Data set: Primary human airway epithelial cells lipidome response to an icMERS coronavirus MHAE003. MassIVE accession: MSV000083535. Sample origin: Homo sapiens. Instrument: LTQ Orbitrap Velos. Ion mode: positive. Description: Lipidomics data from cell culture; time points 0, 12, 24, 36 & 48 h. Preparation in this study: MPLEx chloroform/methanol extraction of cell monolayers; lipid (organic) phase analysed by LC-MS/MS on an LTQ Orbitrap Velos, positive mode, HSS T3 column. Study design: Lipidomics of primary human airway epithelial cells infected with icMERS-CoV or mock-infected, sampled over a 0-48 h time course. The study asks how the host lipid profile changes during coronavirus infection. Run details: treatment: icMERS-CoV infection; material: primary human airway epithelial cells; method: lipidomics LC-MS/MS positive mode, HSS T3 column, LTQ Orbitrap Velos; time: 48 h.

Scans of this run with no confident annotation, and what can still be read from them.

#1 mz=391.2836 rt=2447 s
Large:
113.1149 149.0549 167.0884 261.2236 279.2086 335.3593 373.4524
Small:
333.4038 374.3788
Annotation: Tentative composition C24H39O4+. Some main peaks are unassigned, so the spectrum may be mixed.

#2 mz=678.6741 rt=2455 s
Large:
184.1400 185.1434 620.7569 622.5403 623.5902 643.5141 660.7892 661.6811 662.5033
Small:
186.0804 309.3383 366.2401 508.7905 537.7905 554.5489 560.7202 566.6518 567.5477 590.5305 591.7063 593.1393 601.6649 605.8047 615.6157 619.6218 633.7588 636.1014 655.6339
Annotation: Tentative composition C44H88NO3+. Some main peaks are unassigned, so the spectrum may be mixed.

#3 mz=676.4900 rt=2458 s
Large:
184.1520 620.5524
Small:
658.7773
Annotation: Tentative composition C36H71NO8P+. This scan alone may not settle the call. Some main peaks are unassigned, so the spectrum may be mixed.

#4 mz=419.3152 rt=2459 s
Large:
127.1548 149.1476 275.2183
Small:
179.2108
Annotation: Tentative composition C26H43O4+. This scan alone may not settle the call. Some main peaks are unassigned, so the spectrum may be mixed.

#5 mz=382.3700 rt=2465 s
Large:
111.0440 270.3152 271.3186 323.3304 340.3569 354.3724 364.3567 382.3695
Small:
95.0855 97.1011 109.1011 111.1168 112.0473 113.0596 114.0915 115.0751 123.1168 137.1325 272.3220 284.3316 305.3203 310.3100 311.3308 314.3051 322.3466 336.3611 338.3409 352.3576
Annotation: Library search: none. Formula: undetermined. Low-mass fragments fit 123.1168 C9H15+, 111.1168 C8H15+, 109.1011 C8H13+, 97.1011 C7H13+, 95.0855 C7H11+.

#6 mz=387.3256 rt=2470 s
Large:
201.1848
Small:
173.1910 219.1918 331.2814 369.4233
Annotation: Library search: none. Ranked ion formulas (unconfirmed): C26H43O2+, score 0.71. If C26H43O2+: fragments: 201.1848 C12H25O2+, 173.1910 C11H25O+.

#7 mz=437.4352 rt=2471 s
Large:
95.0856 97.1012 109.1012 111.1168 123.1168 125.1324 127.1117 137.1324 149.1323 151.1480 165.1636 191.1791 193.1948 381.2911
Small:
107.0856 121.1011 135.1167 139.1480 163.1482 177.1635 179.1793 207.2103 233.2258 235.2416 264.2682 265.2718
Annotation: Likely formula C29H56O2 ([M+H]+, ion C29H57O2+). (p = 0.86).
Fragment ions: 95.0856 = C7H11+ | 97.1012 = C7H13+ | 107.0856 = C8H11+ | 109.1012 = C8H13+ | 111.1168 = C8H15+ | 121.1011 = C9H13+ | 123.1168 = C9H15+ | 125.1324 = C9H17+ | 127.1117 = C8H15O+ | 135.1167 = C10H15+ | 137.1324 = C10H17+ | 139.1480 = C10H19+ | 149.1323 = C11H17+ | 151.1480 = C11H19+ | 163.1482 = C12H19+ | 165.1636 = C12H21+ | 177.1635 = C13H21+ | 179.1793 = C13H23+ | 191.1791 = C14H23+ | 193.1948 = C14H25+ | 207.2103 = C15H27+ | 233.2258 = C17H29+ | 235.2416 = C17H31+

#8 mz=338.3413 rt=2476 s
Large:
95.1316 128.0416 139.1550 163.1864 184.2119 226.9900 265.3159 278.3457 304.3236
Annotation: Tentative composition C22H44NO+. Some main peaks are unassigned, so the spectrum may be mixed.

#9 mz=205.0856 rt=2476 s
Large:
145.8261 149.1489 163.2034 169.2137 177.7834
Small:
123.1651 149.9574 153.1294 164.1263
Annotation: Tentative composition C12H13O3+. This scan alone may not settle the call. Some main peaks are unassigned, so the spectrum may be mixed.

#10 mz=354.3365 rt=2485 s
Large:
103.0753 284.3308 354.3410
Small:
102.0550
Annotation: Likely formula C22H43NO2 ([M+H]+, ion C22H44NO2+). (p = 0.73).
Fragment ions: 103.0753 = C5H11O2+ | 284.3308 = C19H42N+ loss of C3H2O2

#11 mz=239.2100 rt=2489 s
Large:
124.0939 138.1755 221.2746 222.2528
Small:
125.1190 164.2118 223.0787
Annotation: The ion is C14H27N2O+. This scan alone may not settle the call. Some main peaks are unassigned, so the spectrum may be mixed.

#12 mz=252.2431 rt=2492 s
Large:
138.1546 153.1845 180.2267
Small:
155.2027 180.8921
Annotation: The ion is C15H30N3+. This scan alone may not settle the call. Some main peaks are unassigned, so the spectrum may be mixed.

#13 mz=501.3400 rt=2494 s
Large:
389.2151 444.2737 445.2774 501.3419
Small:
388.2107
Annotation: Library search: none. Ranked ion formulas (unconfirmed): C27H49O8+, score 0.49. Mass differences fit C4H8 to 445.2774.

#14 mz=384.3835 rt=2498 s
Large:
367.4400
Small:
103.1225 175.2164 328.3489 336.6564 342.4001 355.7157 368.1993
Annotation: The ion is C24H50NO2+. Some main peaks are unassigned, so the spectrum may be mixed.

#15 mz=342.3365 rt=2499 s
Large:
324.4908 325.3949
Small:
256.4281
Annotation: Tentative composition C21H44NO2+. This scan alone may not settle the call. Some main peaks are unassigned, so the spectrum may be mixed.

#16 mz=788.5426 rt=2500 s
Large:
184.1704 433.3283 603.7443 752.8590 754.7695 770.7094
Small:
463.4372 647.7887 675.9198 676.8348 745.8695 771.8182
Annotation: Tentative composition C42H79NO10P+. Some main peaks are unassigned, so the spectrum may be mixed.

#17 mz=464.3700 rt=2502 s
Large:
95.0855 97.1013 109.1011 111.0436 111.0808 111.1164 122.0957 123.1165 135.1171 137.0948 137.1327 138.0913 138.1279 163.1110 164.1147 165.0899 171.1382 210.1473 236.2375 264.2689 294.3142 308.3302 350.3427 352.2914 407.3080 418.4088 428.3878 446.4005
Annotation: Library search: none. Formula: undetermined. Low-mass fragments fit 138.1279 C9H16N+, 137.1327 C10H17+, 135.1171 C10H15+, 123.1165 C9H15+, 111.1164 C8H15+, 109.1011 C8H13+, 97.1013 C7H13+, 95.0855 C7H11+.

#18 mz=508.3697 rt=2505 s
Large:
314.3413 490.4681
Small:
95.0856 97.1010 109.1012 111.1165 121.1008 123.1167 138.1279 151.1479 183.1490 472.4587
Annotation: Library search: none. Formula: undetermined. Low-mass fragments fit 138.1279 C9H16N+, 123.1167 C9H15+, 109.1012 C8H13+, 97.1010 C7H13+.

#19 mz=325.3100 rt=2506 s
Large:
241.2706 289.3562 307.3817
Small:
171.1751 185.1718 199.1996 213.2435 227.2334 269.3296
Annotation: The ion is C21H41O2+. This scan alone may not settle the call. Some main peaks are unassigned, so the spectrum may be mixed.
